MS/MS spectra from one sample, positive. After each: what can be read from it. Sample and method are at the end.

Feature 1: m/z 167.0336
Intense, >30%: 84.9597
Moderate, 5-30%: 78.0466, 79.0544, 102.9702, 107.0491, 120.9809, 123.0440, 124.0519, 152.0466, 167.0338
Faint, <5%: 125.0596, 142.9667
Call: Probably not a sample metabolite as such: calcium adduct ion, CaC3H10N3ONa+. Eluted at 206 s.

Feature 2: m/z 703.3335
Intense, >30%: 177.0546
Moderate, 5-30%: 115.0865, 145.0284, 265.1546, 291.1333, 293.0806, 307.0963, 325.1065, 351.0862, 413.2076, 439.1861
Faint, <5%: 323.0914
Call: Small ions: 115.0865 C5H11N2O+. Tentative formulas, best first: C38H47N4O9+ (100% of fragment height). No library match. Eluted at 214 s.

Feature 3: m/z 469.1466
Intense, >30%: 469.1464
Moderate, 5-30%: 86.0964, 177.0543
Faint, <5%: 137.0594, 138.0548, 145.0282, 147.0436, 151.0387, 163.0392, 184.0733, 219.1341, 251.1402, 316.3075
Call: Small ions: 138.0548 C7H8NO2+, 86.0964 C5H12N+. Formula: undetermined. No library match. Eluted at 215 s.

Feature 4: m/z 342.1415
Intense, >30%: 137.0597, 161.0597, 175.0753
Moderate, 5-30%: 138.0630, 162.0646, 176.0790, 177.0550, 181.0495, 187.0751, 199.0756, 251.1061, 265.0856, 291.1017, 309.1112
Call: [M+H-H2O]+ of C20H22O6; a weak lead is pinoresinol, COc1cc(C2OCC3C(c4ccc(O)c(OC)c4)OCC23)ccc1O or something close to it. The selected precursor is its M+1 isotope peak. Eluted at 216 s.

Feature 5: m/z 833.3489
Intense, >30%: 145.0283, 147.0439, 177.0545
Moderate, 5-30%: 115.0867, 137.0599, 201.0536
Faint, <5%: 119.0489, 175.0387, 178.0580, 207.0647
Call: Small ions: 137.0599 C8H9O2+, 115.0867 C5H11N2O+. Formula: undetermined. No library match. Eluted at 224 s.

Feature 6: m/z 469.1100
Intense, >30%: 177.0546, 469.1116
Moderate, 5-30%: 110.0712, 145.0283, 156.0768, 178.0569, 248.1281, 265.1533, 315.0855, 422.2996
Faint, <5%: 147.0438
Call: Small ions: 156.0768 C6H10N3O2+, 110.0712 C5H8N3+. Formula: undetermined. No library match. Eluted at 227 s.

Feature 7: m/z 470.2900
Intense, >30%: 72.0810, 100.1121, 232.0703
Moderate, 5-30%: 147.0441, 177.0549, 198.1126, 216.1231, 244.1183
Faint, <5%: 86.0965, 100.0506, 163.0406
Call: Small ions: 100.1121 C6H14N+, 72.0810 C4H10N+. Formula: undetermined. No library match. Eluted at 231 s.

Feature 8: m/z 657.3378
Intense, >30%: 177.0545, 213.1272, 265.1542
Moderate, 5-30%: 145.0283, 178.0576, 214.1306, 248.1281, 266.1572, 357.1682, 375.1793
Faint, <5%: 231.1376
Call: Tentative formulas, best first: C35H49N2O10+ (92% of fragment height). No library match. Eluted at 231 s.

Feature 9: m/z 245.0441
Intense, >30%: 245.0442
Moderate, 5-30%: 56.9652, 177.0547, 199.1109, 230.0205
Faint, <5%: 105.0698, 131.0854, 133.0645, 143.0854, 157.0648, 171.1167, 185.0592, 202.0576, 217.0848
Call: Ion formula probably C13H9O5+. Eluted at 232 s.

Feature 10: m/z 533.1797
Intense, >30%: 137.0596 [C8H9O2+]
Moderate, 5-30%: 147.0438 [C9H7O2+], 151.0390 [C8H7O3+], 177.0546 [C10H9O3+], 379.1169 [C22H19O6+ (C8H10O3 lost)], 501.1542 [C29H25O8+ (CH4O lost)]
Call: Ion formula probably C30H29O9+. Eluted at 237 s.

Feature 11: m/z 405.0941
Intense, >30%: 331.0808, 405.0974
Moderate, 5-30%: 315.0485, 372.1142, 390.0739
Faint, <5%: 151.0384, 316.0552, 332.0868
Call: Tentative formulas, best first: C21H18NaO7+ (66% of fragment height). The first would be C21H18O7 as [M+Na]+. If C21H18NaO7+: main product ions: 331.0808 C17H15O7+, 315.0485 C14H12NaO7+, 151.0384 C8H7O3+. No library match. Eluted at 246 s.

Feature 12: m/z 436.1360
Intense, >30%: 220.0968 [C12H14NO3+], 436.1363 [C22H23NNaO7+ precursor]
Moderate, 5-30%: 124.0391 [C6H6NO2+]
Faint, <5%: 147.0439 [C9H7O2+], 154.0566, 167.0703 [C9H11O3+], 177.0546 [C10H9O3+], 181.0495 [C9H9O4+], 215.9473, 217.0458, 242.0799, 242.7274, 331.0817 [C17H15O7+ (C5H8NNa lost)], 425.7372
Call: [M+Na]+ of C22H23NO7, probably Noscapine, COc1ccc2c(c1OC)C(=O)OC2C1c2c(cc3c(c2OC)OCO3)CCN1C. Eluted at 251 s.
Candidates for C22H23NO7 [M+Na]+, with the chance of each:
Noscapine, COc1ccc2c(c1OC)C(=O)OC2C1c2c(cc3c(c2OC)OCO3)CCN1C: 0.84
COc1ccc2c(c1OC)C(=O)OC2C1Cc2c(cc3c(c2OC)OCO3)CN1C: 0.04
something else: 0.12

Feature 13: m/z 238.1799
Intense, >30%: 238.1802 [C14H24NO2+ precursor]
Moderate, 5-30%: 67.0545 [C5H7+ (C9H17NO2 lost)], 79.0544 [C6H7+ (C8H17NO2 lost)], 81.0700 [C6H9+ (C8H15NO2 lost)], 95.0855 [C7H11+ (C7H13NO2 lost)], 147.0436, 177.0546, 177.1262, 193.1586 [C13H21O+ (CH3NO lost)], 221.1536 [C14H21O2+ (NH3 lost)]
Faint, <5%: 69.0701 [C5H9+ (C9H15NO2 lost)], 71.0858 [C5H11+ (C9H13NO2 lost)], 123.0804 [C8H11O+ (C6H13NO lost)], 125.0597 [C7H9O2+ (C7H15N lost)]
Call: Ion formula probably C14H24NO2+. Eluted at 251 s.

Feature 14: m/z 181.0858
Intense, >30%: 181.0858 [C10H13O3+ precursor]
Moderate, 5-30%: 83.0492 [C5H7O+ (C5H6O2 lost)], 93.0699 [C7H9+ (C3H4O3 lost)], 121.0647 [C8H9O+ (C2H4O2 lost)], 149.0597 [C9H9O2+ (CH4O lost)], 152.1068, 153.0909 [C9H13O2+ (CO lost)], 163.0753 [C10H11O2+ (H2O lost)]
Faint, <5%: 56.9652, 91.0540 [C7H7+ (C3H6O3 lost)], 95.0853 [C7H11+ (C3H2O3 lost)], 125.0960 [C8H13O+ (C2O2 lost)], 140.0680, 163.0388
Call: Composition C10H13O3+; not identified further. A better scan would help confirm this. Eluted at 253 s.

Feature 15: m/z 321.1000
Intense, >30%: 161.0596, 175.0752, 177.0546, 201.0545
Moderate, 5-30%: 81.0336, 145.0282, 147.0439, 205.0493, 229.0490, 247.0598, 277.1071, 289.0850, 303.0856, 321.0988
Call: Small ions: 81.0336 C5H5O+. Formula: undetermined. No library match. Eluted at 255 s.

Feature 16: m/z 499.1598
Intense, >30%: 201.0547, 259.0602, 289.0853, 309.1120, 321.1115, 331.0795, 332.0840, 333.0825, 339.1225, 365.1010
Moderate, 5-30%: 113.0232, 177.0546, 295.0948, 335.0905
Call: Small ions: 113.0232 C5H5O3+. Formula: undetermined. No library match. Eluted at 256 s.

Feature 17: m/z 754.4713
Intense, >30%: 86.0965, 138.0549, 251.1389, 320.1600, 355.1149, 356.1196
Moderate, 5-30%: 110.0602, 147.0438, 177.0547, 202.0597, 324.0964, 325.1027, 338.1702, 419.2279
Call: Small ions: 138.0549 C7H8NO2+, 110.0602 C6H8NO+, 86.0965 C5H12N+. Formula: undetermined. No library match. Eluted at 258 s.

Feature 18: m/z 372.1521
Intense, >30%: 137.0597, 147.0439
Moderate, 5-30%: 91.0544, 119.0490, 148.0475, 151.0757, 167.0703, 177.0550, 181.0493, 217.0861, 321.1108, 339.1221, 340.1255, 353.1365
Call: Precursor loses CH4O to 340.1255. Small ions: 167.0703 C9H11O3+, 151.0757 C9H11O2+, 137.0597 C8H9O2+, 91.0544 C7H7+. Formula: undetermined. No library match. Eluted at 259 s.

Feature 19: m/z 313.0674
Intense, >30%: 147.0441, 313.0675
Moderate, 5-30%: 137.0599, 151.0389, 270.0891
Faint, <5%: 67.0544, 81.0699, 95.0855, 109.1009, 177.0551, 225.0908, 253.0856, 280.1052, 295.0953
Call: Small ions: 137.0599 C8H9O2+, 109.1009 C8H13+, 95.0855 C7H11+, 81.0699 C6H9+, 67.0544 C5H7+. Tentative formulas, best first: C13H17N2O3S2+ (65% of fragment height); C10H18O9P+ (60% of fragment height). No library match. Eluted at 260 s.

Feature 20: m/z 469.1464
Intense, >30%: 161.0598 [C10H9O2+], 335.2184
Moderate, 5-30%: 105.0697 [C8H9+], 131.0490 [C9H7O+], 133.0647 [C9H9O+], 147.0442 [C9H7O2+], 157.0108 [C4H6NaO5+], 163.0751 [C10H11O2+], 177.0546 [C10H9O3+], 181.0490 [C9H9O4+], 185.0570 [C10H10NaO2+], 219.0629 [C10H12NaO4+], 409.1257 [C21H22NaO7+ (C2H4O2 lost)], 469.1471 [C23H26NaO9+ precursor]
Call: Ion formula probably C23H26NaO9+. This ion alone may not settle the call. Eluted at 263 s.

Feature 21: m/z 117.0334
Intense, >30%: 89.0386 [C7H5+ (CO lost)]
Moderate, 5-30%: 58.0656, 59.0734, 63.0233 [C5H3+ (C3H2O lost)], 115.0542, 117.0335 [C8H5O+ precursor]
Faint, <5%: 90.0419
Call: Ion formula probably C8H5O+. Eluted at 269 s.

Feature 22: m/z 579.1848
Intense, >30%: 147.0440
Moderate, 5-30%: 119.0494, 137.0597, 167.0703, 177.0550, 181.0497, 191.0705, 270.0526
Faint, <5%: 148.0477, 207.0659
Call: Small ions: 167.0703 C9H11O3+, 137.0597 C8H9O2+. Formula: undetermined. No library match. Eluted at 271 s.

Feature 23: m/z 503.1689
Intense, >30%: 137.0594 [C8H9O2+], 147.0440 [C9H7O2+]
Moderate, 5-30%: 107.0488 [C7H7O+], 119.0489 [C8H7O+], 133.0279 [C8H5O2+], 161.0594 [C10H9O2+], 176.0825, 177.0548 [C10H9O3+], 201.0540 [C12H9O3+], 503.1683 [C29H27O8+ precursor]
Faint, <5%: 91.0541 [C7H7+], 93.0697 [C7H9+], 191.0710 [C11H11O3+], 307.0940
Call: [M+H]+ of C29H26O8; a weak lead is COc1cc(C2Oc3c(OC)cc(C=CC=O)cc3C2COC(=O)C=Cc2ccc(O)cc2)ccc1O or something close to it. Eluted at 271 s.
Candidates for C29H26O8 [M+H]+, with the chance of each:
COc1cc(C2Oc3c(OC)cc(C=CC=O)cc3C2COC(=O)C=Cc2ccc(O)cc2)ccc1O: 0.42
something else: 0.58

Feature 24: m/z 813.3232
Intense, >30%: 147.0440 [C9H7O2+], 177.0546 [C10H9O3+]
Moderate, 5-30%: 70.0654 [C4H8N+], 119.0493 [C8H7O+], 145.0283 [C9H5O2+], 148.0471, 175.0392 [C10H7O3+], 178.0596, 213.0546 [C13H9O3+], 265.1551 [C14H21N2O3+], 335.0911 [C20H15O5+], 367.1172 [C21H19O6+]
Faint, <5%: 72.0810 [C4H10N+]
Call: Ion formula probably C44H49N2O13+. This ion alone may not settle the call. Eluted at 273 s.

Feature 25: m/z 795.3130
Intense, >30%: 147.0440 [C9H7O2+], 177.0545 [C10H9O3+], 265.1545 [C14H21N2O3+]
Moderate, 5-30%: 72.0810 [C4H10N+], 119.0491 [C8H7O+], 145.0283 [C9H5O2+], 148.0472, 167.0701 [C9H11O3+], 248.1274 [C14H18NO3+], 339.1221 [C20H19O5+], 367.1162 [C21H19O6+]
Faint, <5%: 89.1074 [C4H13N2+]
Call: Ion formula probably C44H47N2O12+. Eluted at 274 s.

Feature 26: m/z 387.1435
Intense, >30%: 137.0597 [C8H9O2+]
Moderate, 5-30%: 151.0388 [C8H7O3+], 167.0702 [C9H11O3+], 181.0496 [C9H9O4+], 191.0699 [C11H11O3+ (C10H12O4 lost)], 387.1433 [C21H23O7+ precursor]
Faint, <5%: 351.2133
Call: Likely formula C21H22O7 ([M+H]+, ion C21H23O7+). Eluted at 276 s.

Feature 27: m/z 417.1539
Intense, >30%: 167.0703 [C9H11O3+], 181.0496 [C9H9O4+]
Moderate, 5-30%: 107.0491 [C7H7O+], 147.0441 [C9H7O2+], 165.0908 [C10H13O2+], 168.0739, 173.0594 [C11H9O2+], 177.0543 [C10H9O3+], 191.0702 [C11H11O3+], 205.0865 [C12H13O3+], 207.1013 [C12H15O3+], 233.0812 [C13H13O4+ (C9H12O4 lost)], 385.1276 [C21H21O7+ (CH4O lost)], 417.1530 [C22H25O8+ precursor]
Call: [M+H-H2O]+ of C22H26O9; a weak lead is Ciwujiatone, COc1cc(C(=O)C2COC(c3cc(OC)c(O)c(OC)c3)C2CO)cc(OC)c1O or something close to it. Eluted at 276 s.
Candidates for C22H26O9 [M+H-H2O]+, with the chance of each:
Ciwujiatone, COc1cc(C(=O)C2COC(c3cc(OC)c(O)c(OC)c3)C2CO)cc(OC)c1O: 0.33
COc1cc(C2OCC3C2COC3(O)c2cc(OC)c(O)c(OC)c2)cc(OC)c1O (in silico): 0.03
something else: 0.64

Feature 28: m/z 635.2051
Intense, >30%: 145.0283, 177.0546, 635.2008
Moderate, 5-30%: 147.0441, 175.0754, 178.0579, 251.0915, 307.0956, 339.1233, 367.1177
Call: Tentative formulas, best first: C27H36N2NaO14+ (100% of fragment height). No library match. Eluted at 280 s.

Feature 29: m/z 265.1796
Intense, >30%: 95.0855 [C7H11+ (C9H14O3 lost)], 109.1011 [C8H13+ (C8H12O3 lost)], 119.0856 [C9H11+ (C7H14O3 lost)], 121.0647 [C8H9O+ (C8H16O2 lost)], 121.1011 [C9H13+ (C7H12O3 lost)], 123.0804 [C8H11O+ (C8H14O2 lost)], 137.0960 [C9H13O+ (C7H12O2 lost)], 177.0547, 229.1586 [C16H21O+ (2 H2O lost)], 265.1796 [C16H25O3+ precursor]
Moderate, 5-30%: 93.0700 [C7H9+ (C9H16O3 lost)], 107.0852 [C8H11+ (C8H14O3 lost)], 135.1168 [C10H15+ (C6H10O3 lost)], 247.1692 [C16H23O2+ (H2O lost)]
Call: Composition C16H25O3+; not identified further. Eluted at 281 s.

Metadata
Source given for the study: C57BL/6N
Acquired on: Q Exactive
Study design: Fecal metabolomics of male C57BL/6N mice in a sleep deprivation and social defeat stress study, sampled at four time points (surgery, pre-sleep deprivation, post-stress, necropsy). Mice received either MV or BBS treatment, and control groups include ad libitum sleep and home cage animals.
Material: rodent bedding
Extract: methanol-water (1:1)
Method: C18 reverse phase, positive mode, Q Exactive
Latitude and longitude as deposited: 42.06 N, 87.67 W
Time: post stress
Dataset: ONR Primary - Stool
MassIVE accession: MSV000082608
